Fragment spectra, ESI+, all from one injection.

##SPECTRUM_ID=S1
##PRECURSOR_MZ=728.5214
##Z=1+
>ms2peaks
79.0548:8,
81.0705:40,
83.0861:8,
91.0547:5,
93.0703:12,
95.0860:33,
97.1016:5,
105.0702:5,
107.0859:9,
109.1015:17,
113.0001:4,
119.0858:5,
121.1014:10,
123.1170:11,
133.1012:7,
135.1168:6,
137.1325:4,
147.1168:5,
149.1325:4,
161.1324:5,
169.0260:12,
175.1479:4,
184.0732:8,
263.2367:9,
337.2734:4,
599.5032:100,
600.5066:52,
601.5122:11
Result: [M+NH4]+ of C40H71O8P; probably CCCCCC=CCC=CCCCCCCCC(=O)OCC(COP(=O)(O)OC)OC(=O)CCCCCCCC=CCC=CCCCCC or a near isomer. (p = 0.72). Observed at 357 s.
Candidates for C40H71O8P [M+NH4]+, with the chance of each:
- 72% CCCCCC=CCC=CCCCCCCCC(=O)OCC(COP(=O)(O)OC)OC(=O)CCCCCCCC=CCC=CCCCCC
- 3% CCC=CCC=CCC=CCCCCCCCCCC(=O)OC(COC(=O)CCCCCCCC=CCCCCCC)COP(=O)(O)OC
- 25% not listed
Peaks:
- 599.5032 = C39H67O4+ loss of CH8NO4P
- 337.2734 = C21H37O3+
- 263.2367 = C18H31O+
- 184.0732 = C5H15NO4P+
- 175.1479 = C13H19+
- 169.0260 = C4H10O5P+
- 161.1324 = C12H17+
- 149.1325 = C11H17+
- 147.1168 = C11H15+
- 135.1168 = C10H15+
- 133.1012 = C10H13+
- 123.1170 = C9H15+
- 121.1014 = C9H13+
- 119.0858 = C9H11+
- 109.1015 = C8H13+
- 107.0859 = C8H11+
- 105.0702 = C8H9+
- 97.1016 = C7H13+
- 95.0860 = C7H11+
- 93.0703 = C7H9+
- 91.0547 = C7H7+
- 83.0861 = C6H11+
- 81.0705 = C6H9+
- 79.0548 = C6H7+

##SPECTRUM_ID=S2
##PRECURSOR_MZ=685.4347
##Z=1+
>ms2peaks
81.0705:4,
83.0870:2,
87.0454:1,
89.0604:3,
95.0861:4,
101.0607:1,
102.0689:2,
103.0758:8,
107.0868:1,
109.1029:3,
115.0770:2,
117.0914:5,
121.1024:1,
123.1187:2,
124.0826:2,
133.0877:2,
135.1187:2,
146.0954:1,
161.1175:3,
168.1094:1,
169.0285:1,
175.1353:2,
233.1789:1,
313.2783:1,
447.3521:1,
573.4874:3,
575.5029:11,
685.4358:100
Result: Composition C42H63NaO4P+; not identified further. This ion alone may not settle the call. Observed at 358 s.

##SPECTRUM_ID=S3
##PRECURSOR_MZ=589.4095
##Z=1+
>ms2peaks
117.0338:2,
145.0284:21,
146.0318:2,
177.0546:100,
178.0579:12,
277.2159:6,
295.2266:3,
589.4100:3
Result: Ion formula probably C35H57O7+. (p = 0.80). Observed at 355 s.
Peaks:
- 589.4100 = precursor
- 277.2159 = C18H29O2+
- 177.0546 = C10H9O3+
- 145.0284 = C9H5O2+

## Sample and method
Organism or sample type: Zea mays
MS platform: Q-Exactive
This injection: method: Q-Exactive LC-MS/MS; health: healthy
Project: 3D-Maize I
Tags: Maize, Metabolomics, LC-MS/MS
